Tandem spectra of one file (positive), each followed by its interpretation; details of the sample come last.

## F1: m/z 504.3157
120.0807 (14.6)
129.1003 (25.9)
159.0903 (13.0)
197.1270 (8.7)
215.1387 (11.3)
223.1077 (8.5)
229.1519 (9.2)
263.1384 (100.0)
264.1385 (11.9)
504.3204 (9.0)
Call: Low-mass fragments fit 159.0903 C10H11N2+, 120.0807 C8H10N+. No formula scored well. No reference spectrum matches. Elutes at 215 s.

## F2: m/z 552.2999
86.0958 (41.1) "C5H12N+"
110.0701 (24.3) "C5H8N3+"
120.0793 (27.2) "C8H10N+"
129.1021 (36.6) "C6H13N2O+"
201.1218 (67.9) "C9H17N2O3+"
258.1431 (82.8) "C11H20N3O4+"
297.1559 (100.0)
325.1505 (52.4) "C16H23NO6+•"
468.3650 (25.9)
496.3614 (26.9)
Call: Tentative composition C26H42N5O8+. Elutes at 217 s.

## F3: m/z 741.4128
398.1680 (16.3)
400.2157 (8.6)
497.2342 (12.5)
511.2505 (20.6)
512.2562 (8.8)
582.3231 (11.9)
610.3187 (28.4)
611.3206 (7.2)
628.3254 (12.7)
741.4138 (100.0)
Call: No formula scored well. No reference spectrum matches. Elutes at 214 s.

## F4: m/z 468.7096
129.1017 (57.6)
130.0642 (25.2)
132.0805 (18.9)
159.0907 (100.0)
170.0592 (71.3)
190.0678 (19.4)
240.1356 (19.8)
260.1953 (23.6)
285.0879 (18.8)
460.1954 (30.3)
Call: Low-mass fragments fit 159.0907 C10H11N2+, 132.0805 C9H10N+, 130.0642 C9H8N+, 129.1017 C6H13N2O+. Commonly read as 159.0907 (tryptophan immonium), 130.0642 (indole methylene), though other structures fit. No formula scored well. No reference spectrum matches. Elutes at 215 s.

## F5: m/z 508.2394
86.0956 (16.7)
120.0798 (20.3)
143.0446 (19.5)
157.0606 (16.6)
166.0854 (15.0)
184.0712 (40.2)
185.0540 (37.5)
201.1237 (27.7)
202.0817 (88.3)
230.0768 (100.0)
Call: Low-mass fragments fit 143.0446 C5H7N2O3+, 120.0798 C8H10N+, 86.0956 C5H12N+. Commonly read as 120.0798 (phenylalanine immonium), though other structures fit. No formula scored well. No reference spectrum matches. Elutes at 216 s.

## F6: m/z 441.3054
86.0958 (22.6) "C5H12N+"
110.0708 (35.9) "C5H8N3+"
115.0861 (20.4) "C5H11N2O+"
120.0801 (21.9) "C8H10N+"
129.1043 (24.4)
136.0762 (25.5)
183.1467 (28.6)
215.1396 (100.0) "C13H17N3+•"
229.1540 (46.8) "C11H21N2O3+"
270.1860 (24.6)
Call: Likely formula C22H40N4O5 ([M+H]+, ion C22H41N4O5+). A better scan would help confirm this. Elutes at 216 s.

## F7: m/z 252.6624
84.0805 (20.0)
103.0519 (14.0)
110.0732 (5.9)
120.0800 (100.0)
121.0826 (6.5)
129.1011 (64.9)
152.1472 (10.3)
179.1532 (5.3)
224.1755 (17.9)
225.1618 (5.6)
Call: No formula scored well. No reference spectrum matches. Elutes at 215 s.

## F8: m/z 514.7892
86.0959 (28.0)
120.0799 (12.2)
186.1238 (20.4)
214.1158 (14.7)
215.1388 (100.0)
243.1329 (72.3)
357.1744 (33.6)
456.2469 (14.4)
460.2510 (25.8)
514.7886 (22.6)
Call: Low-mass fragments fit 120.0799 C8H10N+, 86.0959 C5H12N+. Commonly read as 86.0959 (leucine or isoleucine immonium), though other structures fit. No formula scored well. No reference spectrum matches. Elutes at 212 s.

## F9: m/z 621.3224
120.0792 (35.6) "C8H10N+"
232.1275 (17.9) "C9H18N3O4+"
233.1650 (100.0)
244.0932 (19.7)
261.1584 (68.3) "C15H21N2O2+"
280.1297 (27.2)
343.1592 (22.1) "C14H23N4O6+"
358.1597 (17.5) "C15H24N3O7+"
361.1701 (17.8) "C14H25N4O7+"
390.2006 (22.0) "C20H28N3O5+"
Call: Likely formula C29H44N6O9 ([M+H]+, ion C29H45N6O9+). Class: Carboxylic acids and derivatives. Elutes at 214 s.
Structure candidates for C29H44N6O9 [M+H]+, most likely first: CCC(C)C(NC(=O)C(N)Cc1ccccc1)C(=O)NC(CCC(=O)O)C(=O)NC(CC(N)=O)C(=O)NC(C(=O)O)C(C)C (in silico) (0.06) | CC(C)CC(NC(=O)C(N)Cc1ccccc1)C(=O)NC(CCC(=O)O)C(=O)NC(CC(N)=O)C(=O)NC(C(=O)O)C(C)C (in silico) (0.05) | something else (0.89)

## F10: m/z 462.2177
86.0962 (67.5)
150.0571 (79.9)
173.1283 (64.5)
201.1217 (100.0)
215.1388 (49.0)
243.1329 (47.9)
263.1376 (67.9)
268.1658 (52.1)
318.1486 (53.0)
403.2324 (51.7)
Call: Low-mass fragments fit 86.0962 C5H12N+. Commonly read as 86.0962 (leucine or isoleucine immonium), though other structures fit. No formula scored well. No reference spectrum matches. Elutes at 217 s.

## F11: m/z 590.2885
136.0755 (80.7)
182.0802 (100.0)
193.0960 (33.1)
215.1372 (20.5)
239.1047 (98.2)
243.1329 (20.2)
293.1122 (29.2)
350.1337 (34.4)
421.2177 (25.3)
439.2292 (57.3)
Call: Low-mass fragments fit 136.0755 C8H10NO+. Commonly read as 136.0755 (tyrosine immonium), though other structures fit. No formula scored well. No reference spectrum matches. Elutes at 213 s.

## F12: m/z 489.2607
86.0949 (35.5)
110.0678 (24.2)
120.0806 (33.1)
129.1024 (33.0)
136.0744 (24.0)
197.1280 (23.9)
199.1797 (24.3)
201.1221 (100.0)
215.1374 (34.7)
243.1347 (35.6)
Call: Low-mass fragments fit 120.0806 C8H10N+. Commonly read as 120.0806 (phenylalanine immonium), though other structures fit. No formula scored well. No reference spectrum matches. Elutes at 217 s.

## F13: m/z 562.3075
136.0740 (15.3) "C8H10NO+"
161.0922 (18.4)
171.0760 (63.7) "C7H11N2O3+"
189.0877 (21.7) "C10H11N3O+•"
201.1233 (17.6)
215.1378 (29.8) "C10H19N2O3+"
243.1354 (16.2)
245.1854 (18.8) "C12H25N2O3+"
300.1171 (100.0) "C12H18N3O6+"
318.1279 (31.4) "C12H20N3O7+"
Call: Likely formula C24H43N5O10 ([M+H]+, ion C24H44N5O10+). Elutes at 213 s.

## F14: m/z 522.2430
86.0956 (32.6) "C5H12N+"
120.0810 (29.0) "C8H10N+"
127.0850 (41.1) "C6H11N2O+"
129.1011 (26.3) "C6H13N2O+"
143.1172 (85.2) "C7H15N2O+"
175.0892 (87.8) "C7H15N2OS+"
203.0846 (100.0)
215.1381 (28.5) "C10H19N2O3+"
260.1052 (89.2)
345.1939 (52.3) "C15H29N4O3S+ (loss of C6H11NO3S)"
Call: Tentative composition C21H40N5O6S2+. Elutes at 214 s.

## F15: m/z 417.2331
86.0968 (22.8) "C5H12N+"
110.0708 (14.1) "C5H8N3+"
129.1010 (17.7) "C6H13N2O+"
143.1175 (21.7) "C7H15N2O+"
156.0770 (14.3)
185.1269 (15.6) "C9H17N2O2+"
189.1243 (23.0) "C11H15N3+•"
201.1226 (100.0) "C9H17N2O3+"
229.1161 (18.5) "C10H17N2O4+ (loss of C8H16N2O3)"
263.1380 (29.3)
Call: Tentative composition C18H33N4O7+. Elutes at 216 s.

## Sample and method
Organism: Homo sapiens
Instrument: maXis
Clinical group: cystic fibrosis
Method: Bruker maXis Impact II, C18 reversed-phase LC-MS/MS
Extract: ethyl acetate and methanol
Material: sputum
Study: Longitudinal CF Sputum Samples
